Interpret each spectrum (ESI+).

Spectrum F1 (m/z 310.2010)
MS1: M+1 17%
  103.0392=6 (C4H7O3+)
  105.0702=59 (C8H9+)
  106.0747=5
  107.0497=7 (C7H7O+)
  107.0853=14 (C8H11+)
  108.0874=3
  115.0550=4 (C9H7+)
  116.0613=3
  121.1007=26 (C9H13+)
  122.1046=3
  123.1169=3 (C9H15+)
  129.0701=6 (C10H9+)
  129.0798=7
  131.0857=43 (C10H11+)
  132.0896=4
  144.1020=66 (C7H14NO2+)
  145.1054=4
  149.0966=23 (C10H13O+)
  150.0994=3
  155.0883=3
  157.0503=13 (C7H9O4+)
  167.1066=3 (C10H15O2+)
  169.0997=4
  185.0966=3
  251.1270=17 (C14H19O4+ (C3H9N lost))
  252.1343=3
  295.2059=4
  310.2015=100 (precursor)
Assignment: A weak lead: CAR 10:3, C17H27NO4, [M+H]+. (p = 0.55). Observed at 6.2 min. CE 15.

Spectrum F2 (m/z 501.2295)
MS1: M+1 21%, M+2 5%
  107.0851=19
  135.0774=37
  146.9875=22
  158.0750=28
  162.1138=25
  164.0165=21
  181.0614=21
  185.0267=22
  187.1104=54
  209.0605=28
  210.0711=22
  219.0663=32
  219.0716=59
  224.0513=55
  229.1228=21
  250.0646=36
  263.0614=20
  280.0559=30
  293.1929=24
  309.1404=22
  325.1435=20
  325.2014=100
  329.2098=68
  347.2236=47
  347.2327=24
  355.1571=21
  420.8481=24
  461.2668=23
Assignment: No confident match or formula. Observed at 6.2 min. CE 15.

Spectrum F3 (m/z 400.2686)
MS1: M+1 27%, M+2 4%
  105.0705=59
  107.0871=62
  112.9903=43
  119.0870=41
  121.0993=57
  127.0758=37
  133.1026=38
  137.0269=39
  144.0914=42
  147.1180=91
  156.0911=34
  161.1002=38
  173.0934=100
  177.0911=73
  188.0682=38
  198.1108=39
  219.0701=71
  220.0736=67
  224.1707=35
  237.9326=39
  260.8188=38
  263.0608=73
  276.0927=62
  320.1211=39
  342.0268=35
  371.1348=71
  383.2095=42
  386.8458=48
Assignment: Ion formula probably C21H38NO6+. Much of the strong signal is not assigned to this ion. Observed at 6.2 min. CE 15.

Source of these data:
Instrument: Waters SYNAPT G2-S
